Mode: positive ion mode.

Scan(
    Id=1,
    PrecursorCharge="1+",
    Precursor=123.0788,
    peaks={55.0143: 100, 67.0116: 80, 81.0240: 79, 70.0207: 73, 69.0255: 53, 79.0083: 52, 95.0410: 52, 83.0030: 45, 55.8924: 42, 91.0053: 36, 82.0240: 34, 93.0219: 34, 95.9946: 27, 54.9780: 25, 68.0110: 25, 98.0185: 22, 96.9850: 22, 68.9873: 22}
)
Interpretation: Ion formula probably C8H11O+. This scan alone may not settle the call. RT = 1.8 min

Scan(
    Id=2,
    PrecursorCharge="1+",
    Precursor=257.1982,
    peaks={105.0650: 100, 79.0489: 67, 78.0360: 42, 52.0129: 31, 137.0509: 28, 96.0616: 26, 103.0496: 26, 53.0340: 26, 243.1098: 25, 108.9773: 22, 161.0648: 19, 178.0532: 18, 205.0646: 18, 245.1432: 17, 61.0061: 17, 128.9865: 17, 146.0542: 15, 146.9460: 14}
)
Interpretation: No confident match or formula. RT = 1.8 min

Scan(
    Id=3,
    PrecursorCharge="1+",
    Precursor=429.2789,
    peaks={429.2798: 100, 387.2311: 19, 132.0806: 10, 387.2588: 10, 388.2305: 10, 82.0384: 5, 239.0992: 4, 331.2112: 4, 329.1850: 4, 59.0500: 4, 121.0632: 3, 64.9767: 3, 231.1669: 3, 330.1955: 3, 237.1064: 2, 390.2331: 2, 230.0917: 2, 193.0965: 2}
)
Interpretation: Losses from the precursor: C3H6 to 387.2311. Low-mass fragments fit 132.0806 C9H10N+, 82.0384 C3H4N3+, 59.0500 C3H7O+. RT = 2.1 min

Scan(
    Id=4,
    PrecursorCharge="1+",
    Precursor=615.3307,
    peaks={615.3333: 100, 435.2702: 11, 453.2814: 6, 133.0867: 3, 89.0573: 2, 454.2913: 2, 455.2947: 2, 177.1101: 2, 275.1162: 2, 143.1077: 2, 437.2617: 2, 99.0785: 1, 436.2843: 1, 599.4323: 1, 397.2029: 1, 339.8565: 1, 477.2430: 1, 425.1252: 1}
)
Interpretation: Losses from the precursor: C6H10O5 to 453.2814, C6H12O6 to 435.2702. Low-mass fragments fit 143.1077 C8H15O2+. RT = 2.2 min

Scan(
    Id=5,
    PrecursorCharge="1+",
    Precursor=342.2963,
    peaks={282.2775: (100, "C18H36NO+"), 283.2774: 53, 342.2977: (48, "precursor"), 60.0457: (17, "C2H6NO+"), 62.0606: (12, "C2H8NO+"), 121.0956: 11, 95.0492: (11, "C6H7O+"), 110.0289: 11, 215.1746: 9, 127.1185: 8, 161.1309: (8, "C12H17+"), 83.0824: 8, 219.2072: 7, 315.1741: 7, 95.0829: 7, 156.1329: 7, 226.9412: 6, 300.1703: 6}
)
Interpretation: Ion formula probably C20H40NO3+. This scan alone may not settle the call. RT = 2.3 min.
Possible structures (probability): CCCCCCCCCCCCCCCC(=O)C(CO)NC(C)=O as [M+H]+ (in silico) 0.11 | [(2S,3S,4R)-2-amino-3,4-dihydroxyoctadecyl] acetate, CCCCCCCCCCCCCCC(O)C(O)C(N)COC(C)=O as [M+H-H2O]+ 0.03 | something else 0.86

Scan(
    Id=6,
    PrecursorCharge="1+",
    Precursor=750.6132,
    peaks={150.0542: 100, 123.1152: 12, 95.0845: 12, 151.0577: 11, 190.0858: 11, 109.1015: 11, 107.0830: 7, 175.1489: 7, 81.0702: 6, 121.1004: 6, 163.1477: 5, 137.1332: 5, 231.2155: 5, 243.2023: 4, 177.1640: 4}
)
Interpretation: Low-mass fragments fit 109.1015 C8H13+, 81.0702 C6H9+. RT = 2.3 min

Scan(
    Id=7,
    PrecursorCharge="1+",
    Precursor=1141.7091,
    peaks={1141.7180: (100, "precursor"), 844.4821: 8, 1124.7056: 6, 1123.6949: (5, "C60H91N12O9+"), 1105.6897: (4, "C60H89N12O8+"), 640.3568: 3, 518.3226: 2, 1125.7036: 2, 671.3650: 2, 830.4883: 2, 610.3835: 2, 312.1551: 2, 514.3261: 2, 730.4489: 2, 716.4722: 2, 511.3188: 2, 1136.6117: 2, 1113.6982: 2}
)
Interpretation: Ion formula probably C60H93N12O10+. RT = 2.7 min.
Possible structures for C60H92N12O10 [M+H]+ (probability): Gramicidin S, CC(C)CC1NC(=O)C(CCCN)NC(=O)C(C(C)C)NC(=O)C2CCCN2C(=O)C(Cc2ccccc2)NC(=O)C(CC(C)C)NC(=O)C(CCCN)NC(=O)C(C(C)C)NC(=O)C2CCCN2C(=O)C(Cc2ccccc2)NC1=O 0.10 | CCCCCCCC(O)CC(=O)NC(CCN)C(=O)CC1CCNC(=O)C(Cc2c[nH]c3ccccc23)NC(=O)C(CCN)NC(=O)C(CCN)NC(=O)C(CC(C)C)NC(=O)C(C2Cc3ccccc3C2)CC(=O)C(CCN)NC1=O 0.04 | something else 0.86

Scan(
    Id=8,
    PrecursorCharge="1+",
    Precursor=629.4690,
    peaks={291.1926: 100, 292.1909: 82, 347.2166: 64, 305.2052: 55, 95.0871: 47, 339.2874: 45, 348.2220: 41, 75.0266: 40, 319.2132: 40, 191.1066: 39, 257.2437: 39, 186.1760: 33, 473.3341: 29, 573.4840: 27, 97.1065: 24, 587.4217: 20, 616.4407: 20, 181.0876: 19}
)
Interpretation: Losses from the precursor: C3H6 to 587.4217. RT = 3.4 min

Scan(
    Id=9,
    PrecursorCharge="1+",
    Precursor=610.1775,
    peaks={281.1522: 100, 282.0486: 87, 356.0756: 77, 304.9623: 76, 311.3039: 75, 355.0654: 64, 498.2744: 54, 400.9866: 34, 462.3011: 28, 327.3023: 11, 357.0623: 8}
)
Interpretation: Likely siloxane background ion. This scan alone may not settle the call. RT = 3.7 min

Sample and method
Species: Antarctic bacteria
Acquired on: Agilent QTOF
Study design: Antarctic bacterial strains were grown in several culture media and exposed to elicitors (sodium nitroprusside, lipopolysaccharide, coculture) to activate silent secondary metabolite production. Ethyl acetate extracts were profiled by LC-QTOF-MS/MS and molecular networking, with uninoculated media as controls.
Medium: YES
Treatment: untreated control
Data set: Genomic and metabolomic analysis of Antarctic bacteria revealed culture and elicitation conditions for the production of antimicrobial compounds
Keywords: Metabolome, Antarctic, Bacteria
